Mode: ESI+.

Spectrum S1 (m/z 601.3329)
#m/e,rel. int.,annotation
164.0843,15.1,
183.1496,42.2,C10H19N2O+
211.1449,47.8,C11H19N2O2+
229.1548,21.2,C11H21N2O3+
249.1693,16.0,
277.1655,37.9,
284.1296,12.7,C17H18NO3+
300.1913,47.8,C14H26N3O4+
326.2043,15.4,
601.3317,100.0,precursor
Assignment: Ion C30H45N6O7+, likely [M+H]+ of C30H44N6O7; structure open. Likely class: Polypeptides. This scan alone may not settle the call. RT 184 s.

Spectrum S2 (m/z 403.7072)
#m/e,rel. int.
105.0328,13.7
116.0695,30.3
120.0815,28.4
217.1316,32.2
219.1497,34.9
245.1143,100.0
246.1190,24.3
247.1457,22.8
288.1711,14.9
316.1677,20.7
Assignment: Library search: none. No confident formula. Low-mass fragments fit 116.0695 C5H10NO2+. RT 192 s.

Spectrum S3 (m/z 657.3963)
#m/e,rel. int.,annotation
199.1449,18.1,C10H19N2O2+
229.1566,10.8,
244.1309,13.9,
245.1093,17.5,
263.1394,43.0,C14H19N2O3+
360.1923,100.0,
361.1997,20.9,
362.1996,9.9,
459.2605,16.3,
657.3961,63.5,precursor
Assignment: [M+H]+ of C34H52N6O7; a weak lead is CC(C)C(N)C(=O)NC(C(=O)NC(C(=O)N1CCCC1C(=O)N1CCCC1C(=O)NC(Cc1ccccc1)C(=O)O)C(C)C)C(C)C or something close to it. Likely class: Polypeptides. RT 196 s.
Chance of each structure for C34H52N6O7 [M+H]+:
- CC(C)C(N)C(=O)NC(C(=O)NC(C(=O)N1CCCC1C(=O)N1CCCC1C(=O)NC(Cc1ccccc1)C(=O)O)C(C)C)C(C)C: 66%
- something else: 34%

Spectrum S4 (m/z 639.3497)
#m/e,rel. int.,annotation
116.0726,30.5,
183.1443,23.7,
201.1384,43.9,C13H17N2+
215.1428,38.5,C15H19O+
229.1484,40.5,
230.1141,45.8,C9H16N3O4+
244.1311,51.1,
257.1272,42.6,C15H17N2O2+
637.4158,37.1,
639.3464,100.0,precursor
Assignment: Ion C33H47N6O7+, likely [M+H]+ of C33H46N6O7; structure open. This scan alone may not settle the call. RT 198 s.

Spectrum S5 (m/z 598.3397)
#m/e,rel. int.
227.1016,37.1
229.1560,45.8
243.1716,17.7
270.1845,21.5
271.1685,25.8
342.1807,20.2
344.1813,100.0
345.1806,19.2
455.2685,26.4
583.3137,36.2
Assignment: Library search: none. No confident formula. RT 218 s.

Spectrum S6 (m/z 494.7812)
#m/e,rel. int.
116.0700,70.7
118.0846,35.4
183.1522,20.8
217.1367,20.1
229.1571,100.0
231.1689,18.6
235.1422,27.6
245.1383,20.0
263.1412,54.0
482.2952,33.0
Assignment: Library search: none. No confident formula. Low-mass fragments fit 118.0846 C5H12NO2+, 116.0700 C5H10NO2+. RT 221 s.

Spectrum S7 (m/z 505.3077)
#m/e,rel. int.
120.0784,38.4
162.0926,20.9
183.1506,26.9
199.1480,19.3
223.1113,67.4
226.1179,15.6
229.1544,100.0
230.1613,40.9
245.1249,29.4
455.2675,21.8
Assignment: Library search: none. Tentative formulas, best first: C28H45N2O4S+ (93% of fragment height). RT 227 s.

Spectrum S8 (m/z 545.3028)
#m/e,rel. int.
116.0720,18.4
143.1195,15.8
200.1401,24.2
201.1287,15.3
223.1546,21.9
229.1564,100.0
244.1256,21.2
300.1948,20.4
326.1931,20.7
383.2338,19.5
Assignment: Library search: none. No confident formula. Low-mass fragments fit 143.1195 C7H15N2O+, 116.0720 C5H10NO2+. RT 228 s.

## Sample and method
Source: Staphylococcus hominis
Instrument: maXis
Preparation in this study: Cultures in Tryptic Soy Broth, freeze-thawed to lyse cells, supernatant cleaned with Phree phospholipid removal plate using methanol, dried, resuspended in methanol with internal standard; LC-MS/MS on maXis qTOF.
Extract: methanol
Medium: Tryptic Soy Broth
Setting: healthy human skin isolate
Material: bacterial culture supernatant extract
Project: Staphylococcus healthy skin isolates
